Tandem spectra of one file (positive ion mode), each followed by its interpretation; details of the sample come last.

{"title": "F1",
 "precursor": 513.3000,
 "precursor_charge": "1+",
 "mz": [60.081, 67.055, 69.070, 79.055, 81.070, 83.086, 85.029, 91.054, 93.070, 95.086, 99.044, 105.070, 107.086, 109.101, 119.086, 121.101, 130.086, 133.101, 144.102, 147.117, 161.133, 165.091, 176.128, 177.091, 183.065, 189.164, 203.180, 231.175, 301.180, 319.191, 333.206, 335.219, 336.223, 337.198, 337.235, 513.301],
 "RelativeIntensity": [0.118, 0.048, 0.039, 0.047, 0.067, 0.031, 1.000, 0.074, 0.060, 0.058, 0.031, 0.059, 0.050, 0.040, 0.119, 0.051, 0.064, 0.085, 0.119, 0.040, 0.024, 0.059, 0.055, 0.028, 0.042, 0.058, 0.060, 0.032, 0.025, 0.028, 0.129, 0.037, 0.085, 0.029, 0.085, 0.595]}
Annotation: Fragments with one fitting formula: 144.102 C7H14NO2+, 133.101 C10H13+, 130.086 C6H12NO2+, 121.101 C9H13+, 119.086 C9H11+, 105.070 C8H9+, 95.086 C7H11+, 93.070 C7H9+, 91.054 C7H7+, 85.029 C4H5O2+, 81.070 C6H9+, 60.081 C3H10N+. Tentative formulas, best first: C26H45N2O6S+, score 0.35. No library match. RT 3.6 min.

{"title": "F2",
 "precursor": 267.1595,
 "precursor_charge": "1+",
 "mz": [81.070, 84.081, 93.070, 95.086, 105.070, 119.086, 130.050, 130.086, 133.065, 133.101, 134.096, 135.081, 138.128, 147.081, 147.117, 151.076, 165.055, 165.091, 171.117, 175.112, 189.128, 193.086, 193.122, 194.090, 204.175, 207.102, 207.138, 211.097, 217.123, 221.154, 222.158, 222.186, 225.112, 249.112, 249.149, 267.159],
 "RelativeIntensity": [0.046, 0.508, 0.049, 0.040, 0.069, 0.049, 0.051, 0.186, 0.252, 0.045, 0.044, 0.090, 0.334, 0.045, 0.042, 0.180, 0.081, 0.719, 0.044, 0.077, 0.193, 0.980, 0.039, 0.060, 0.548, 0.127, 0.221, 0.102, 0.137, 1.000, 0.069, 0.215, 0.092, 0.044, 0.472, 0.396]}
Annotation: Losses from the precursor: H2O to 249.149, CH2O2 to 221.154, C4H8 to 211.097, C2H4O2 to 207.138. Fragments with one fitting formula: 138.128 C9H16N+, 135.081 C9H11O+, 130.086 C6H12NO2+, 105.070 C8H9+, 84.081 C5H10N+. No formula scored well. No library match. RT 3.6 min.

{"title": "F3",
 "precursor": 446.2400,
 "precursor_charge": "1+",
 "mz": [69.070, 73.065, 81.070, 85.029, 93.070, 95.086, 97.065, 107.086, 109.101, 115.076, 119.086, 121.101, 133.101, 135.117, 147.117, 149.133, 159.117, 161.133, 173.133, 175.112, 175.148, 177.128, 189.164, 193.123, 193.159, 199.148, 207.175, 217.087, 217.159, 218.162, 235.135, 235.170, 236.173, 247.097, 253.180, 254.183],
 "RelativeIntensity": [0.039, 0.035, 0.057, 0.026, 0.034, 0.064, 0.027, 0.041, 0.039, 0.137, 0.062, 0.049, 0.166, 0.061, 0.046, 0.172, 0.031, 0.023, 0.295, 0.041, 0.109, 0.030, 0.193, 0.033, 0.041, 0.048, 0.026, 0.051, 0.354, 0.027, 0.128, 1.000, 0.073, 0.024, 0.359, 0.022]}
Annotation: Best ion formula, uncertain: C21H36NO9+. RT 3.6 min.
Peak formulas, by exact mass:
- 253.180 = C15H25O3+
- 235.170 = C15H23O2+
- 235.135 = C17H17N+•
- 217.159 = C15H21O+
- 217.087 = C13H13O3+
- 199.148 = C15H19+
- 193.159 = C13H21O+
- 189.164 = C14H21+
- 175.148 = C13H19+
- 175.112 = C12H15O+
- 173.133 = C13H17+
- 149.133 = C11H17+
- 147.117 = C11H15+
- 135.117 = C10H15+
- 133.101 = C10H13+
- 121.101 = C9H13+
- 119.086 = C9H11+
- 115.076 = C6H11O2+
- 107.086 = C8H11+
- 95.086 = C7H11+
- 81.070 = C6H9+

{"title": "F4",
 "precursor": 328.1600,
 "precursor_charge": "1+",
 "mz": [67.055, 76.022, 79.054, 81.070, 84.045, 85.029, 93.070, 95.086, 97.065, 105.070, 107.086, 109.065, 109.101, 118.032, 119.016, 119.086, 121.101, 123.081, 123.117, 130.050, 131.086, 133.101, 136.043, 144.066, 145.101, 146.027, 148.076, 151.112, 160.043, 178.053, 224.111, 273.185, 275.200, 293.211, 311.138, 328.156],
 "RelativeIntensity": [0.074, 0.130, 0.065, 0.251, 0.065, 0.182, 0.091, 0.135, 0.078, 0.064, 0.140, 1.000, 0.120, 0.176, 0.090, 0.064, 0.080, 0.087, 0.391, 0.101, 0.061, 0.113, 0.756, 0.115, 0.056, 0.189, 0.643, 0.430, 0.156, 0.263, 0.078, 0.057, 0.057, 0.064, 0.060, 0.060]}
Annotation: Fragments with one fitting formula: 131.086 C10H11+, 123.117 C9H15+, 123.081 C8H11O+, 121.101 C9H13+, 119.086 C9H11+, 109.101 C8H13+, 109.065 C7H9O+, 107.086 C8H11+, 105.070 C8H9+, 97.065 C6H9O+, 95.086 C7H11+, 93.070 C7H9+, 85.029 C4H5O2+, 84.045 C4H6NO+, 81.070 C6H9+, 79.054 C6H7+, 67.055 C5H7+. No formula scored well. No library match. RT 3.7 min.

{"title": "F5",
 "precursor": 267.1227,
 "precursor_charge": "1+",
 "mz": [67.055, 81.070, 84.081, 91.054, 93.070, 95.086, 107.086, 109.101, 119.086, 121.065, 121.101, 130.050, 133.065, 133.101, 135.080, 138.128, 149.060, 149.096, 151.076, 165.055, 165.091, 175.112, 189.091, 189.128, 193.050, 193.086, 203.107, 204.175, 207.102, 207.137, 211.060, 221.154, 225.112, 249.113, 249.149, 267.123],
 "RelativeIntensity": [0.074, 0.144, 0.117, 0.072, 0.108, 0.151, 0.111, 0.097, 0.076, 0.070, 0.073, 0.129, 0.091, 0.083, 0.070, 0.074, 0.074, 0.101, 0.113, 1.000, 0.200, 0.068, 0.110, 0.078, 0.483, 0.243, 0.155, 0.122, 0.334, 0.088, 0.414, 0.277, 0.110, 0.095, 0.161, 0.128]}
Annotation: Losses from the precursor: C2H2O to 225.112, C4H8 to 211.060, C2H4O2 to 207.102, CH2O2 + H2O to 203.107. Fragments with one fitting formula: 149.096 C10H13O+, 133.101 C10H13+, 130.050 C5H8NO3+, 121.101 C9H13+, 121.065 C8H9O+, 119.086 C9H11+, 109.101 C8H13+, 107.086 C8H11+, 95.086 C7H11+, 93.070 C7H9+, 91.054 C7H7+, 84.081 C5H10N+, 81.070 C6H9+, 67.055 C5H7+. No formula scored well. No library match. RT 3.7 min.

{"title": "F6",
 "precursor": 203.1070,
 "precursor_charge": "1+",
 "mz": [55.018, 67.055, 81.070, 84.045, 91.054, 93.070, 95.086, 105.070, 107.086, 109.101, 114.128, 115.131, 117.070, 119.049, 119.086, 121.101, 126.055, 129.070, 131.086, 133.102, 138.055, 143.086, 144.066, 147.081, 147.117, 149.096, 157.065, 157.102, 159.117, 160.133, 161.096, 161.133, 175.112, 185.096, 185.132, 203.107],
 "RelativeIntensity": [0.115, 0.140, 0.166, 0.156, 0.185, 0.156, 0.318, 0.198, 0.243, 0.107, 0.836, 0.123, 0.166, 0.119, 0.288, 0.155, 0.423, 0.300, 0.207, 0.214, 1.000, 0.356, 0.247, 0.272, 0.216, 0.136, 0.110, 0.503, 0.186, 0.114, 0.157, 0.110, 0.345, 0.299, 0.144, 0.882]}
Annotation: Composition C13H15O2+; not identified further. RT 3.7 min.
Peak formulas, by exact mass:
- 203.107 = precursor
- 185.096 = C13H13O+ loss of H2O
- 175.112 = C12H15O+ loss of CO
- 161.096 = C11H13O+ loss of C2H2O
- 159.117 = C12H15+ loss of CO2
- 157.102 = C12H13+ loss of CH2O2
- 157.065 = C11H9O+ loss of C2H6O
- 149.096 = C10H13O+ loss of C3H2O
- 147.117 = C11H15+ loss of C2O2
- 147.081 = C10H11O+ loss of C3H4O
- 143.086 = C11H11+ loss of C2H4O2
- 133.102 = C10H13+ loss of C3H2O2
- 131.086 = C10H11+ loss of C3H4O2
- 129.070 = C10H9+ loss of C3H6O2
- 121.101 = C9H13+ loss of C4H2O2
- 119.086 = C9H11+ loss of C4H4O2
- 119.049 = C8H7O+ loss of C5H8O
- 117.070 = C9H9+ loss of C4H6O2
- 107.086 = C8H11+ loss of C5H4O2
- 105.070 = C8H9+ loss of C5H6O2
- 95.086 = C7H11+
- 93.070 = C7H9+
- 91.054 = C7H7+
- 81.070 = C6H9+
- 67.055 = C5H7+
- 55.018 = C3H3O+

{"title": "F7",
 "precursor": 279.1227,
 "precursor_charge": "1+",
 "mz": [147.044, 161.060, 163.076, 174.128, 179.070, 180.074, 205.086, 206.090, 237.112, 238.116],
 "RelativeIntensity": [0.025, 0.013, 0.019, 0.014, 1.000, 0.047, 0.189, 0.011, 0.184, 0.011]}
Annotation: Ion C15H19O5+, likely [M+H]+ of C15H18O5; structure open. Likely class: Benzene and substituted derivatives. A better scan would help confirm this. RT 3.7 min.
Peak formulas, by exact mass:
- 237.112 = C13H17O4+ loss of C2H2O
- 205.086 = C12H13O3+ loss of C3H6O2
- 179.070 = C10H11O3+

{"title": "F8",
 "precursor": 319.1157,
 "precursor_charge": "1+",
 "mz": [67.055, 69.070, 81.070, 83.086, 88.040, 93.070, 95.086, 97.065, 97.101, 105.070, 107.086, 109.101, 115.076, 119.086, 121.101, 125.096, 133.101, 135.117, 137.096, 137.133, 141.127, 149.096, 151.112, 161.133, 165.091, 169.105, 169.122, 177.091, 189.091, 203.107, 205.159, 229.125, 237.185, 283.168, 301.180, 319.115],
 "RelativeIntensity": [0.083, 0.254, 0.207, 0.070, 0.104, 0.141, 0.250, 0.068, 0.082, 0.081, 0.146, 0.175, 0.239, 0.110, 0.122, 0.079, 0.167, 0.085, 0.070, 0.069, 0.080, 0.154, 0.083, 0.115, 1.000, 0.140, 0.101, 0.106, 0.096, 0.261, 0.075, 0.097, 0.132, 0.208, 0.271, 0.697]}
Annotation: Ion C15H20NaO6+, likely [M+Na]+ of C15H20O6; structure open. RT 3.7 min.
Peak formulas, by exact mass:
- 319.115 = precursor
- 203.107 = C13H15O2+
- 189.091 = C12H13O2+
- 177.091 = C11H13O2+
- 169.122 = C10H17O2+
- 165.091 = C10H13O2+
- 161.133 = C12H17+
- 151.112 = C10H15O+
- 149.096 = C10H13O+
- 141.127 = C9H17O+
- 137.133 = C10H17+
- 137.096 = C9H13O+
- 135.117 = C10H15+
- 133.101 = C10H13+
- 125.096 = C8H13O+
- 121.101 = C9H13+
- 119.086 = C9H11+
- 115.076 = C6H11O2+
- 109.101 = C8H13+
- 107.086 = C8H11+
- 105.070 = C8H9+
- 97.101 = C7H13+
- 97.065 = C6H9O+
- 95.086 = C7H11+
- 93.070 = C7H9+
- 83.086 = C6H11+
- 81.070 = C6H9+
- 69.070 = C5H9+
- 67.055 = C5H7+

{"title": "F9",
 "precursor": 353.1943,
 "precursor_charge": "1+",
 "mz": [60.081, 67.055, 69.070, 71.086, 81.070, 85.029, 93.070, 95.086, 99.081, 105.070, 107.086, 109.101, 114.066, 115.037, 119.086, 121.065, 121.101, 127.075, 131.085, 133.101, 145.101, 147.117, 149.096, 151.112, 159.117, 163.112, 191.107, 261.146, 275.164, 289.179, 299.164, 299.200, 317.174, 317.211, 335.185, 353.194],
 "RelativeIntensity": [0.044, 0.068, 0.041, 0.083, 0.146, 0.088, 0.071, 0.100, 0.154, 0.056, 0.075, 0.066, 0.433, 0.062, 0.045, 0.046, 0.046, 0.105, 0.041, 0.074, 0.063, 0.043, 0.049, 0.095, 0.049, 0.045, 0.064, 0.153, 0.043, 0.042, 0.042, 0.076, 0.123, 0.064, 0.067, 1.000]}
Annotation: Losses from the precursor: H2O to 335.185, 2 H2O to 317.174. Fragments with one fitting formula: 163.112 C11H15O+, 159.117 C12H15+, 151.112 C10H15O+, 149.096 C10H13O+, 147.117 C11H15+, 145.101 C11H13+, 133.101 C10H13+, 131.085 C10H11+, 127.075 C7H11O2+, 121.101 C9H13+, 121.065 C8H9O+, 119.086 C9H11+, 114.066 C4H8N3O+, 109.101 C8H13+, 107.086 C8H11+, 105.070 C8H9+, 99.081 C6H11O+, 95.086 C7H11+, 93.070 C7H9+, 85.029 C4H5O2+, 81.070 C6H9+, 71.086 C5H11+, 69.070 C5H9+, 67.055 C5H7+, 60.081 C3H10N+. No formula scored well. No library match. RT 3.7 min.

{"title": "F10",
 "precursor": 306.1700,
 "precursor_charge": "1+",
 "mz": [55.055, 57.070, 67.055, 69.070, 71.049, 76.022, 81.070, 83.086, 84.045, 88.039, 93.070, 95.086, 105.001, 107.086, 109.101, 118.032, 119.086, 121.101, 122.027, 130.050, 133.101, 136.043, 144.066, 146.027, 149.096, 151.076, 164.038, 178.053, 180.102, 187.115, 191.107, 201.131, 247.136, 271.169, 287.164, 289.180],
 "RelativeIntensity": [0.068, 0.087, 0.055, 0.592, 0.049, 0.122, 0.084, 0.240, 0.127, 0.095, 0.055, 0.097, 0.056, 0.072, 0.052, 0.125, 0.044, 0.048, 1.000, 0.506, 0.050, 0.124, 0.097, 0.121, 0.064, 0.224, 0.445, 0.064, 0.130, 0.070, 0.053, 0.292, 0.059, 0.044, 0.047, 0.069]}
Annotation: Fragments with one fitting formula: 149.096 C10H13O+, 144.066 C6H10NO3+, 133.101 C10H13+, 130.050 C5H8NO3+, 109.101 C8H13+, 107.086 C8H11+, 95.086 C7H11+, 93.070 C7H9+, 88.039 C3H6NO2+, 84.045 C4H6NO+, 83.086 C6H11+, 81.070 C6H9+, 69.070 C5H9+, 67.055 C5H7+, 57.070 C4H9+, 55.055 C4H7+. No formula scored well. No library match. RT 3.7 min.

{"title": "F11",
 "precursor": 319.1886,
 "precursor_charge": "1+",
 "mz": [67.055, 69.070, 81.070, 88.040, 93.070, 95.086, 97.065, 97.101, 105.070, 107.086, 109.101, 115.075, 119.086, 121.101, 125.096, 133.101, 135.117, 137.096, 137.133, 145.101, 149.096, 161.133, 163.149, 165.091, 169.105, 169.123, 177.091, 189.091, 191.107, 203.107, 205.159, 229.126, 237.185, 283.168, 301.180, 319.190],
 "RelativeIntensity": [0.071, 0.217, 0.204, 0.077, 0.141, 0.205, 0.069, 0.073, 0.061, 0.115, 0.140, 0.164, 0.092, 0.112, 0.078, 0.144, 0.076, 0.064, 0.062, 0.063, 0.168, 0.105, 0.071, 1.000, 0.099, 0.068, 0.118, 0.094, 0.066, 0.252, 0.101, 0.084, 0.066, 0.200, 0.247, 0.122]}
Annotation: Ion C19H27O4+, likely [M+H]+ of C19H26O4; structure open. RT 3.7 min.
Chance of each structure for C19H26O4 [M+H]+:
- Cc1c(C)c2c(c(C)c1O)C=CC(C)(CCCC(C)C(=O)O)O2 (in silico) 12%
- none of these 88%
Peak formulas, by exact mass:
- 319.190 = precursor
- 301.180 = C19H25O3+ loss of H2O
- 283.168 = C19H23O2+ loss of 2 H2O
- 237.185 = C15H25O2+ loss of C4H2O2
- 205.159 = C14H21O+
- 203.107 = C13H15O2+
- 191.107 = C12H15O2+
- 189.091 = C12H13O2+
- 177.091 = C11H13O2+
- 169.123 = C10H17O2+
- 165.091 = C10H13O2+
- 163.149 = C12H19+
- 161.133 = C12H17+
- 149.096 = C10H13O+
- 145.101 = C11H13+
- 137.133 = C10H17+
- 137.096 = C9H13O+
- 135.117 = C10H15+
- 133.101 = C10H13+
- 125.096 = C8H13O+
- 121.101 = C9H13+
- 119.086 = C9H11+
- 115.075 = C6H11O2+
- 109.101 = C8H13+
- 107.086 = C8H11+
- 105.070 = C8H9+
- 97.101 = C7H13+
- 97.065 = C6H9O+
- 95.086 = C7H11+
- 93.070 = C7H9+
- 81.070 = C6H9+
- 69.070 = C5H9+
- 67.055 = C5H7+

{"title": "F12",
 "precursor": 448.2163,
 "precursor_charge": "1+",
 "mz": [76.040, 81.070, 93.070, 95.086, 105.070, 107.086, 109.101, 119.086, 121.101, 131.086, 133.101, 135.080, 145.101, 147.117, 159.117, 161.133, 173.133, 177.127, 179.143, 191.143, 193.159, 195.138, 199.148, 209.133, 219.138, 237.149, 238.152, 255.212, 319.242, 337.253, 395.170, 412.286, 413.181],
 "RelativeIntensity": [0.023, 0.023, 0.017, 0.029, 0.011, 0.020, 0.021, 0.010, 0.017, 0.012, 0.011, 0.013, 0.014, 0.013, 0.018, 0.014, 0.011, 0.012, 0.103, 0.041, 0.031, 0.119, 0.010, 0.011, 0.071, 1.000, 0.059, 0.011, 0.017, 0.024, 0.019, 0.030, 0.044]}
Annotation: Ion C20H34NO10+, likely [M+NH4]+ of C20H30O10; structure open. RT 3.7 min.
Peak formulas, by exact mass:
- 413.181 = C20H29O9+ loss of H2O + NH3
- 237.149 = C14H21O3+
- 219.138 = C14H19O2+
- 195.138 = C12H19O2+
- 191.143 = C13H19O+
- 179.143 = C12H19O+

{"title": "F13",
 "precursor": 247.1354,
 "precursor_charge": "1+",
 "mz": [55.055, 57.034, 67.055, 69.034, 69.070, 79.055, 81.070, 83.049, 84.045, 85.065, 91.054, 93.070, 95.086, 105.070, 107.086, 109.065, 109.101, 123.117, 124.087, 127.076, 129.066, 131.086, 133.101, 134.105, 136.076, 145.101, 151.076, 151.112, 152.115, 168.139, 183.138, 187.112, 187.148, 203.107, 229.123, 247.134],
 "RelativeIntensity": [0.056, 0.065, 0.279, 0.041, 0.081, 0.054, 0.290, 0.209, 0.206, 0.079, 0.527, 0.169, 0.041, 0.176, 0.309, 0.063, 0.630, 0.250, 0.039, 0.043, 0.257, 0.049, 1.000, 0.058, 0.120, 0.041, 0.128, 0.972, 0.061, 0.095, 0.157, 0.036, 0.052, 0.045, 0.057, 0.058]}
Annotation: Fragments with one fitting formula: 168.139 C10H18NO+, 123.117 C9H15+, 109.101 C8H13+, 85.065 C5H9O+, 83.049 C5H7O+, 81.070 C6H9+, 69.070 C5H9+, 67.055 C5H7+, 57.034 C3H5O+, 55.055 C4H7+. No formula scored well. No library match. RT 3.7 min.

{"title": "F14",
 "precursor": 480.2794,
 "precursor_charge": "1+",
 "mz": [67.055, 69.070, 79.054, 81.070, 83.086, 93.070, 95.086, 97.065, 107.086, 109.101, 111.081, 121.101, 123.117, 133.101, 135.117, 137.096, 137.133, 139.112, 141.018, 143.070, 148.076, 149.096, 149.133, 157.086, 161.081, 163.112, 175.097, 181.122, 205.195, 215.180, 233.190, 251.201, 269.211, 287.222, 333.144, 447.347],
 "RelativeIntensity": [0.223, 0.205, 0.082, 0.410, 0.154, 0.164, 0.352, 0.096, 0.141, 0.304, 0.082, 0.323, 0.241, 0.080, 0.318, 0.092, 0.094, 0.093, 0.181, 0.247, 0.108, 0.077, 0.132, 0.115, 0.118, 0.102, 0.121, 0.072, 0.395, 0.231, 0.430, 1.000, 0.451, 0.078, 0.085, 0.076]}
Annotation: Ion C22H42NO10+, likely [M+NH4]+ of C22H38O10; structure open. RT 3.8 min.
Peak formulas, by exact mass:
- 287.222 = C16H31O4+
- 269.211 = C16H29O3+
- 251.201 = C16H27O2+
- 233.190 = C16H25O+
- 215.180 = C16H23+
- 205.195 = C15H25+
- 181.122 = C11H17O2+
- 175.097 = C8H15O4+
- 163.112 = C11H15O+
- 161.081 = C7H13O4+
- 157.086 = C8H13O3+
- 149.133 = C11H17+
- 149.096 = C10H13O+
- 143.070 = C7H11O3+
- 141.018 = C6H5O4+
- 139.112 = C9H15O+
- 137.133 = C10H17+
- 137.096 = C9H13O+
- 135.117 = C10H15+
- 133.101 = C10H13+
- 123.117 = C9H15+
- 121.101 = C9H13+
- 111.081 = C7H11O+
- 109.101 = C8H13+
- 107.086 = C8H11+
- 97.065 = C6H9O+
- 95.086 = C7H11+
- 93.070 = C7H9+
- 83.086 = C6H11+
- 81.070 = C6H9+
- 79.054 = C6H7+
- 69.070 = C5H9+
- 67.055 = C5H7+

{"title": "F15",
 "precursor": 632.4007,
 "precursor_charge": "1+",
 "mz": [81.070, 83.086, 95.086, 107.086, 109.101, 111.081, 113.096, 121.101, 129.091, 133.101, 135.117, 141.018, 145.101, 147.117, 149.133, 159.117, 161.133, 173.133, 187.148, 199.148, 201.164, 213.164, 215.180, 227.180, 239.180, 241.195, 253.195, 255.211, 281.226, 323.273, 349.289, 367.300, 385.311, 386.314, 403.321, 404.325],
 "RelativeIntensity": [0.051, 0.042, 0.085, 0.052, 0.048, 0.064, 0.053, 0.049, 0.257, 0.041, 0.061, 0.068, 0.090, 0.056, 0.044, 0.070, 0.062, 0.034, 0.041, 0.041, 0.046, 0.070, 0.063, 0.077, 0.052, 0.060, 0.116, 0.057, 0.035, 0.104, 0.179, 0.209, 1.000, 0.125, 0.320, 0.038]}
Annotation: Ion C32H58NO11+, likely [M+NH4]+ of C32H54O11; structure open. RT 3.8 min.

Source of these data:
Species: Homo sapiens
Mass spectrometer: Q Exactive
Sample: extract: methanol; material: urine; method: C18 positive ESI, Q Exactive; clinical group: healthy
Data set: Amerindians UrbanizationGradient
